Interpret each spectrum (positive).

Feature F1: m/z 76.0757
strong (>30%): 76.0758 [C3H10NO+ precursor] 58.0654 [C3H8N+ loss of H2O]
medium (5-30%): 59.0494 [C3H7O+ loss of NH3] 58.0290
weak (<5%): 72.4108 65.0333 61.7159 59.4255 53.0025 52.9338 51.7762
ID: C3H10NO+; most likely C3H9NO as [M+H]+. No structure assigned. Class: Organonitrogen compounds. (p = 0.97). Eluted at 8.3 min.
Candidates for C3H9NO [M+H]+, with the chance of each: Alaninol, CC(N)CO: 34%; 3-Amino-1-propanol, NCCCO: 6%; 1-Amino-2-propanol, CC(O)CN: 4%; other: 56%

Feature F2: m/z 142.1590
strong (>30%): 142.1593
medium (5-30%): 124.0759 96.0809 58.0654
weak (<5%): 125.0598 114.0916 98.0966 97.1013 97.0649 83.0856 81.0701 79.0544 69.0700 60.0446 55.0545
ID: Ion formula probably C9H20N+. Eluted at 8.7 min.

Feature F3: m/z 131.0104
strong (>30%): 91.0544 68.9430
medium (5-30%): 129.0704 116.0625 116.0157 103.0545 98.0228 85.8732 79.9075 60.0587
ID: Formula: undetermined. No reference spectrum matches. Eluted at 8.9 min.

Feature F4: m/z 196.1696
strong (>30%): 196.1698 [C12H22NO+ precursor] 138.1279 [C9H16N+ loss of C3H6O]
medium (5-30%): 178.1590 [C12H20N+ loss of H2O] 152.0684 132.0620 59.0494 [C3H7O+] 58.0654 [C3H8N+]
weak (<5%): 178.1227 178.0864 167.9716 149.9612 139.0696 124.0367
ID: The ion is C12H22NO+. A better scan would help confirm this. (p = 0.96). Eluted at 9.2 min.
Candidates for C12H21NO [M+H]+, with the chance of each: CC(C)C=C1CCC(CN(C)C)C1=O: 4%; 2-butylidene-5-[(dimethylamino)methyl]cyclopentan-1-one, CCCC=C1CCC(CN(C)C)C1=O: 4%; Calyxamine B, CC(=O)C=C1CC(C)(C)NC(C)(C)C1: 4%; other: 88%

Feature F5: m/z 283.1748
strong (>30%): 133.0861 [C6H13O3+] 89.0598 [C4H9O2+]
weak (<5%): 265.0701 254.8883 236.8783 191.0706 177.1123 [C8H17O4+] 107.0705 95.0857 87.0442
ID: Likely Hexaethylene glycol, OCCOCCOCCOCCOCCOCCO (C12H26O7, [M+H]+). Class: Organooxygen compounds. (p = 0.80). Eluted at 9.7 min.
Candidates for C12H26O7 [M+H]+, with the chance of each: Hexaethylene glycol, OCCOCCOCCOCCOCCOCCO: 80%; other: 20%

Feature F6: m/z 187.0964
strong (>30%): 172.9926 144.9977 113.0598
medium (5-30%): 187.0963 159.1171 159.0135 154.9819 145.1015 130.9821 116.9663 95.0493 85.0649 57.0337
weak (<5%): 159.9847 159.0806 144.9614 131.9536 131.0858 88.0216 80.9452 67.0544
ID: Ion formula probably C9H15O4+. Another ion of the same compound would help confirm this. Eluted at 9.8 min.

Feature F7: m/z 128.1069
strong (>30%): 128.1071 [C7H14NO+ precursor] 83.0857 [C6H11+ loss of CH3NO]
medium (5-30%): 111.0444 110.0601 100.0759 [C5H10NO+ loss of C2H4] 96.0445 82.0653 [C5H8N+ loss of C2H6O] 72.0445 [C3H6NO+ loss of C4H8] 69.0337 [C4H5O+ loss of C3H9N] 58.0290 [C2H4NO+ loss of C5H10] 55.0545 [C4H7+ loss of C3H7NO]
weak (<5%): 86.0601 [C4H8NO+ loss of C3H6] 72.0808 [C4H10N+ loss of C3H4O] 71.0493 [C4H7O+ loss of C3H7N] 69.0701 [C5H9+ loss of C2H5NO] 58.0653 [C3H8N+ loss of C4H6O] 57.0701 [C4H9+ loss of C3H5NO]
ID: C7H14NO+; most likely C7H13NO as [M+H]+. No structure assigned. (p = 0.81). Eluted at 9.8 min.

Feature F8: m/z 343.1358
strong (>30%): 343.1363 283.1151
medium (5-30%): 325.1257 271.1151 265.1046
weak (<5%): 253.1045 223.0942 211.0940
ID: Neutral losses: H2O to 325.1257, C2H4O2 to 283.1151. Ranked ion formulas (unconfirmed): C14H24NaO8+ 0.64. Top candidate: [M+Na]+ of C14H24O8. Assuming C14H24NaO8+: assigned ions: 325.1257 C14H22NaO7+, 283.1151 C12H20NaO6+, 271.1151 C11H20NaO6+, 265.1046 C12H18NaO5+, 253.1045 C11H18NaO5+, 211.0940 C9H16NaO4+. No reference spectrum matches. Eluted at 10.1 min.

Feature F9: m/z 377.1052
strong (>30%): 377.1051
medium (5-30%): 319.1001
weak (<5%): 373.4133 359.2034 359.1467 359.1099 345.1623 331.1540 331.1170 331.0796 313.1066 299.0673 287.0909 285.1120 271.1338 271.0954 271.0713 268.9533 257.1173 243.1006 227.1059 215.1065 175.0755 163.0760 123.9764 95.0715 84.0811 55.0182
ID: Ranked ion formulas (unconfirmed): C19H21O6S+ 0.27. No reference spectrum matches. Eluted at 10.4 min.

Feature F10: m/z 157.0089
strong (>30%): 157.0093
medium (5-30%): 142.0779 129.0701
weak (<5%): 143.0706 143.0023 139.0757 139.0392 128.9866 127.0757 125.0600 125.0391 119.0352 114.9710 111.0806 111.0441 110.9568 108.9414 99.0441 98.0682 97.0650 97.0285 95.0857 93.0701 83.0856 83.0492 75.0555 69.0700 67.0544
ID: Formula: undetermined. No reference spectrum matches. Eluted at 10.5 min.

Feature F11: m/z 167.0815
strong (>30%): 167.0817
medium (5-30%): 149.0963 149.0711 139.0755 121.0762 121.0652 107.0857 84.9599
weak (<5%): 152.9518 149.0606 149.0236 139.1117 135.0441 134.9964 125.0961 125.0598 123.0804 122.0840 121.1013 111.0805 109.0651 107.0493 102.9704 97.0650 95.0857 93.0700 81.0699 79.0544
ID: C8H11N2O2+; most likely C8H10N2O2 as [M+H]+. No structure assigned. Eluted at 10.9 min.

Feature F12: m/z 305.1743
strong (>30%): 287.1287 287.1033 259.1330 [C16H19O3+ loss of C2H6O] 259.0963 259.0602 245.1174 [C15H17O3+ loss of C3H8O] 245.0810 245.0446 241.1224 [C16H17O2+ loss of C2H8O2] 241.0861 231.1015 [C14H15O3+ loss of C4H10O] 231.0654 227.1071 [C15H15O2+ loss of C3H10O2] 217.0862 [C13H13O3+ loss of C5H12O] 215.1069 [C14H15O2+ loss of C4H10O2] 213.1275 [C15H17O+ loss of C3H8O3] 213.0914 203.1064 [C13H15O2+] 201.0913 [C13H13O2+] 199.1121 [C14H15O+] 199.0757 189.0914 [C12H13O2+] 185.0968 [C13H13O+] 173.0962 [C12H13O+] 171.0803 [C12H11O+] 157.1016 [C12H13+] 143.0856 [C11H11+] 69.0336 [C4H5O+]
ID: Ion formula probably C18H25O4+. (p = 0.60). Eluted at 10.9 min.

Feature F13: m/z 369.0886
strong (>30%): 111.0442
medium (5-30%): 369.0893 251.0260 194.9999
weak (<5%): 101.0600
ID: Small ions: 111.0442 C6H7O2+. Ranked ion formulas (unconfirmed): C20H18O5P+ 0.87; C21H18ClO4+ 0.10. Top candidate: [M+H]+ of C20H17O5P. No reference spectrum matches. Eluted at 10.9 min.

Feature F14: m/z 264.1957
strong (>30%): 264.1959 [C16H26NO2+ precursor] 91.0544 [C7H7+]
medium (5-30%): 172.1334 [C9H18NO2+ loss of C7H8] 58.0654 [C3H8N+]
weak (<5%): 246.1500 246.1128 246.0760 232.0608 218.1171 218.0914 218.0814 204.1113 204.1018 204.0655 193.1341 143.0816 135.0918 114.0553
ID: C16H26NO2+; most likely C16H26NO2 as [M]+. No structure assigned. A better scan would help confirm this. (p = 0.85). Eluted at 11.6 min.
Candidates for C16H26NO2 [M]+, with the chance of each: C[N+](C)(CCCCCCC(=O)O)Cc1ccccc1 (in silico): 17%; other: 83%

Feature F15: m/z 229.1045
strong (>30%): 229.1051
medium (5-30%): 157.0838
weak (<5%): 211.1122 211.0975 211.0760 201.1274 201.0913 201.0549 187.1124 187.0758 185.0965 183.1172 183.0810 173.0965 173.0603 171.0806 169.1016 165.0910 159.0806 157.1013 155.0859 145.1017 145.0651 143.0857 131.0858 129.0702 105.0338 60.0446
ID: C9H18NaO5+; most likely C9H18O5 as [M+Na]+. No structure assigned. Eluted at 11.8 min.

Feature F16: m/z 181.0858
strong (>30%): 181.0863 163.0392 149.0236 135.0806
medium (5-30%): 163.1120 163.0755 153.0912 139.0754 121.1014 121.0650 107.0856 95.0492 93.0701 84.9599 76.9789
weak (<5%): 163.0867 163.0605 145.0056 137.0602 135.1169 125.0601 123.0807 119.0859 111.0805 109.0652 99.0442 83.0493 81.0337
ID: The ion is C10H13O3+. Eluted at 11.9 min.

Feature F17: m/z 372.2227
strong (>30%): 133.0861 [C6H13O3+] 89.0598 [C4H9O2+] 73.0285 [C3H5O2+]
medium (5-30%): 355.1388 337.1286 337.0926 319.1182 309.1333 291.1223 291.0865 273.1123 177.1122 [C8H17O4+] 91.0577
weak (<5%): 327.2018 309.0979 301.1078 286.0107 277.1093 273.0757 263.0914 245.9785 245.1178 231.1020 219.1019 179.9222 173.0961 114.0918 87.0441
ID: C15H34NO9+; most likely C15H30O9 as [M+NH4]+. No structure assigned. Class: Carboxylic acids and derivatives. A better scan would help confirm this. (p = 0.88). Eluted at 11.9 min.

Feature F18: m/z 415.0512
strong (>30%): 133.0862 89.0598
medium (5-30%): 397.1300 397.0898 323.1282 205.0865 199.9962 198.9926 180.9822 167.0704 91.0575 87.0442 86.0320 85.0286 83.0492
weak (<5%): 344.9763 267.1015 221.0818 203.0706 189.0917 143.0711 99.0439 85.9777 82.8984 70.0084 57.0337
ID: Small ions: 133.0862 C6H13O3+, 89.0598 C4H9O2+, 87.0442 C4H7O2+, 85.0286 C4H5O2+, 83.0492 C5H7O+. Often a marker: 133.0862 (polyethylene glycol unit), 89.0598 (polyethylene glycol unit); isomers are possible. Formula: undetermined. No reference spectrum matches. Eluted at 12.1 min.

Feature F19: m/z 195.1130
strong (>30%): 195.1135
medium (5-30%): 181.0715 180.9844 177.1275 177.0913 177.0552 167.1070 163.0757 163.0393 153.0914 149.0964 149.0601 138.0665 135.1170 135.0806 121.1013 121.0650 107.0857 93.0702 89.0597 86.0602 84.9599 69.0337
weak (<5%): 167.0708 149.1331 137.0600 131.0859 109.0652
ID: Ion formula probably C10H15N2O2+. Eluted at 12.4 min.

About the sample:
Instrument: Q Exactive HF
Study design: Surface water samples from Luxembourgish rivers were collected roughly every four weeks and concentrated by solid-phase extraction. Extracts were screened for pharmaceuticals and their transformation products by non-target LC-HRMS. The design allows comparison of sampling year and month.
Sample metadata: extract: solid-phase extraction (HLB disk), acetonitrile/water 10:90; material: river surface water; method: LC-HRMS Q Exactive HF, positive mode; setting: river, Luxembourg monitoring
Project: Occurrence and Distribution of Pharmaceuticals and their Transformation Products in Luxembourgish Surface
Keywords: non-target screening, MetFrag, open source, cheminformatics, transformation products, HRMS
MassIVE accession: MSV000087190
